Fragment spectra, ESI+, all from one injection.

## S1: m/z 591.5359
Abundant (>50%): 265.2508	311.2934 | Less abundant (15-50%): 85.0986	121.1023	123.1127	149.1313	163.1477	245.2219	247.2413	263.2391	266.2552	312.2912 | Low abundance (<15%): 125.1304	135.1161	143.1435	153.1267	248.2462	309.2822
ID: Tentative composition C38H71O4+. Estimated probability 0.68. Elutes at 11.9 min.
Peaks: 135.1161 C10H15+ | 149.1313 C11H17+ | 153.1267 C10H17O+ | 163.1477 C12H19+ | 247.2413 C18H31+ | 265.2508 C18H33O+ | 311.2934 C20H39O2+

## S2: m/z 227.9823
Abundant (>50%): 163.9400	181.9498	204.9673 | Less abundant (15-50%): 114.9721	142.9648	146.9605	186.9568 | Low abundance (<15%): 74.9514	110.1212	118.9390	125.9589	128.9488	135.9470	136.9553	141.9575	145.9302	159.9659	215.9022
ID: Likely inorganic or metal-containing ion. Estimated probability 0.80. Elutes at 11.0 min.

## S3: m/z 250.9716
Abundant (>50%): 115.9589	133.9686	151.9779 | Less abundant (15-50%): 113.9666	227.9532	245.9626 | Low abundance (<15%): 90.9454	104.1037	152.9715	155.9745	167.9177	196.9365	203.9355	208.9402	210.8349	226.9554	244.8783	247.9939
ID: Likely inorganic or metal-containing ion. Estimated probability 0.80. Elutes at 11.2 min.

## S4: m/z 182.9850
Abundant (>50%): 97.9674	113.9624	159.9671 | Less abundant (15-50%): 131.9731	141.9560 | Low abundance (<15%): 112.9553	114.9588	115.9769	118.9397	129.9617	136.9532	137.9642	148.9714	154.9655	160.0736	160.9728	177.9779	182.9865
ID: Likely inorganic or metal-containing ion. Estimated probability 0.80. Elutes at 11.0 min.

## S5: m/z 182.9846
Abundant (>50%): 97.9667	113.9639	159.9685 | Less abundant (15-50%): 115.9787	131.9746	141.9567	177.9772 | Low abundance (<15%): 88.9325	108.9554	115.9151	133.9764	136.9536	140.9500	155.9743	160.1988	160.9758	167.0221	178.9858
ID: Likely inorganic or metal-containing ion. Estimated probability 0.80. Elutes at 11.1 min.

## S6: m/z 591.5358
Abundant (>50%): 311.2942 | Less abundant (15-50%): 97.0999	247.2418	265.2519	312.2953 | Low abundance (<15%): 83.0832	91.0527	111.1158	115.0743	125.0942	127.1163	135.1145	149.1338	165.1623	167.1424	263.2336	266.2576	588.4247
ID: Tentative composition C38H71O4+. Elutes at 11.9 min.

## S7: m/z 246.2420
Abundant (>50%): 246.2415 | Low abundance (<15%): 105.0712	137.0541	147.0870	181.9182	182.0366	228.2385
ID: Tentative composition C14H32NO2+. This scan alone may not settle the call. Elutes at 11.5 min.

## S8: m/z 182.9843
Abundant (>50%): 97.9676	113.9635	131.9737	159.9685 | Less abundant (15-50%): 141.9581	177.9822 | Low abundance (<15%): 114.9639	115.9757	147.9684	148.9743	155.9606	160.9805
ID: Likely inorganic or metal-containing ion. Estimated probability 0.80. Elutes at 11.1 min.

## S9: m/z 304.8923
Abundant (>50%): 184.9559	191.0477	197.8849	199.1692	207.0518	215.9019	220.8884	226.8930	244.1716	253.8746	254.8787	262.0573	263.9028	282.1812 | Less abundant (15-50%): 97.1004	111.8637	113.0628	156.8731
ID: Likely inorganic or metal-containing ion. Estimated probability 0.65. Elutes at 11.3 min.

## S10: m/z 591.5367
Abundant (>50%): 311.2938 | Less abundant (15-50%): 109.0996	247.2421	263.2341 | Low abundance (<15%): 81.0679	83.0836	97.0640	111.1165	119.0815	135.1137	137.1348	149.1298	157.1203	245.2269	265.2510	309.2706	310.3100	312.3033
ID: Tentative composition C38H71O4+. This scan alone may not settle the call. Elutes at 11.9 min.

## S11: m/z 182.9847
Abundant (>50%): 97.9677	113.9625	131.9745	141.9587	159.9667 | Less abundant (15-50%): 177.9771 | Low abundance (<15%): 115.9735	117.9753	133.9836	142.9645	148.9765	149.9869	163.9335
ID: Likely inorganic or metal-containing ion. Estimated probability 0.80. Elutes at 11.0 min.

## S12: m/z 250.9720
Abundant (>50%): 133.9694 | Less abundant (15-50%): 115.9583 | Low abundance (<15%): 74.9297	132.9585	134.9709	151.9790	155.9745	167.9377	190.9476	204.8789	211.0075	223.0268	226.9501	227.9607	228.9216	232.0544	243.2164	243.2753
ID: Likely inorganic or metal-containing ion. Estimated probability 0.65. Elutes at 11.3 min.

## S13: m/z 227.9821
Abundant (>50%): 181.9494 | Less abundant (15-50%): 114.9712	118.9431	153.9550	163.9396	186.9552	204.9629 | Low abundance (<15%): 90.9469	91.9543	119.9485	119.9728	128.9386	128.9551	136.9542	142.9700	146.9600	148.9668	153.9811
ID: Likely inorganic or metal-containing ion. Estimated probability 0.80. Elutes at 11.0 min.

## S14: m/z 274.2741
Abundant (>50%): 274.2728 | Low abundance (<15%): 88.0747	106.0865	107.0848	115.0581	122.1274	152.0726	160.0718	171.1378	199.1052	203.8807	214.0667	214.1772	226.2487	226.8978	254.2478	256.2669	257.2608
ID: Tentative composition C16H36NO2+. Elutes at 11.7 min.

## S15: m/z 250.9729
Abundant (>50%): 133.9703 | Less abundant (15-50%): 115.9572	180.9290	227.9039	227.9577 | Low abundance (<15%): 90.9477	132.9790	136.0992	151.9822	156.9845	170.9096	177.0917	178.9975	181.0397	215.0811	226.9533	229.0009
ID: Likely inorganic or metal-containing ion. Estimated probability 0.65. Elutes at 11.3 min.

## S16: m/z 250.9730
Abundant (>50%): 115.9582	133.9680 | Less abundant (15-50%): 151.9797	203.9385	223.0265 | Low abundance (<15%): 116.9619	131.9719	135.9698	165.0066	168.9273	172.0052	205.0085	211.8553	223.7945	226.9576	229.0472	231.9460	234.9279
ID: Likely inorganic or metal-containing ion. Estimated probability 0.65. Elutes at 11.2 min.

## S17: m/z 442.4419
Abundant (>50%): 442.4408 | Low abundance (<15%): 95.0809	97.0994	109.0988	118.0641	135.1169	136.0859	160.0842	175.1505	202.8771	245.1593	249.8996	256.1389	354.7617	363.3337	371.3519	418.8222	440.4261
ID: Low-mass fragments fit 136.0859 C7H10N3+, 118.0641 C8H8N+. Elutes at 11.9 min.

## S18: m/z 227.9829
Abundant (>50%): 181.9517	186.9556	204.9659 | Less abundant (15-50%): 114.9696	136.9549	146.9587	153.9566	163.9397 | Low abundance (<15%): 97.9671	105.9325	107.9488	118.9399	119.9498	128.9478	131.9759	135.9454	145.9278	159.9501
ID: Likely inorganic or metal-containing ion. Estimated probability 0.80. Elutes at 11.0 min.

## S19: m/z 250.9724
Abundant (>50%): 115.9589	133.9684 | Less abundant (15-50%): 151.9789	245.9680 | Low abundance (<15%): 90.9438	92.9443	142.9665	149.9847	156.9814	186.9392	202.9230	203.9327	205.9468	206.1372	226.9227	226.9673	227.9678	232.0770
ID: Likely inorganic or metal-containing ion. Estimated probability 0.80. Elutes at 11.3 min.

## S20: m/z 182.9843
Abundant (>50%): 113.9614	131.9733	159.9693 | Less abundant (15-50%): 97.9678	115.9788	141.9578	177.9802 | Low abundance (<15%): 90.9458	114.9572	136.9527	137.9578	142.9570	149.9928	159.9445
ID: Likely inorganic or metal-containing ion. Estimated probability 0.80. Elutes at 11.1 min.

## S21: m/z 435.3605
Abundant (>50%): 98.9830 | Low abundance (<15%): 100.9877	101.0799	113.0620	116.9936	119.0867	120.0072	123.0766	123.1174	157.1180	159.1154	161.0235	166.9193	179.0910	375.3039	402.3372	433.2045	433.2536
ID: Tentatively Tris(2-ethylhexyl)phosphate, CCCCC(CC)COP(=O)(OCC(CC)CCCC)OCC(CC)CCCC or a related isomer (C24H51O4P, [M+H]+). Likely class: Organic phosphoric acids and derivatives. This scan alone may not settle the call. Estimated probability 0.56. Elutes at 11.7 min.
Peaks: 98.9830 H4O4P+ | 159.1154 C12H15+
Structure candidates for C24H51O4P [M+H]+, most likely first: Tris(2-ethylhexyl)phosphate, CCCCC(CC)COP(=O)(OCC(CC)CCCC)OCC(CC)CCCC (31%) | not listed (69%)

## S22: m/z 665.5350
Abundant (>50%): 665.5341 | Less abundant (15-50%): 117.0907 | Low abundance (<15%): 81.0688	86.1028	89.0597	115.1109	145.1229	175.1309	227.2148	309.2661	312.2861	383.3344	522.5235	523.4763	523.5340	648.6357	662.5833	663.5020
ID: Low-mass fragments fit 117.0907 C6H13O2+, 115.1109 C7H15O+, 89.0597 C4H9O2+, 81.0688 C6H9+. Often a marker: 89.0597 (polyethylene glycol unit); isomers are possible. Elutes at 11.9 min.

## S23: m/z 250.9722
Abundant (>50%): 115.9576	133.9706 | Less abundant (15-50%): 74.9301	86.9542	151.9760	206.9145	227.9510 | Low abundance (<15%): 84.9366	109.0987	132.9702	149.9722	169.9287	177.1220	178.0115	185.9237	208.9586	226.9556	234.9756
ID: Likely inorganic or metal-containing ion. Estimated probability 0.65. Elutes at 11.3 min.

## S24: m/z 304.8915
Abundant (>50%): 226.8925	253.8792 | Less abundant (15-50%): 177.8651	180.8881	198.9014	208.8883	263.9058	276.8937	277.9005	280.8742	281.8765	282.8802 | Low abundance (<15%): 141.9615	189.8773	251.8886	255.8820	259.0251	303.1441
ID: Likely inorganic or metal-containing ion. Estimated probability 0.65. Elutes at 11.0 min.

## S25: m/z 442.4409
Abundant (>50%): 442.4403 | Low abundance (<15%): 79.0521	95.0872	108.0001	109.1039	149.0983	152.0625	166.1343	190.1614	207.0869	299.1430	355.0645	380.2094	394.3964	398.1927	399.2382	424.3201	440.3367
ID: Tentative composition C31H56N+. This scan alone may not settle the call. Elutes at 11.8 min.

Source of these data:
Source: Homo sapiens
Mass spectrometer: maXis
Method: maXis QTOF LC-MS
Study: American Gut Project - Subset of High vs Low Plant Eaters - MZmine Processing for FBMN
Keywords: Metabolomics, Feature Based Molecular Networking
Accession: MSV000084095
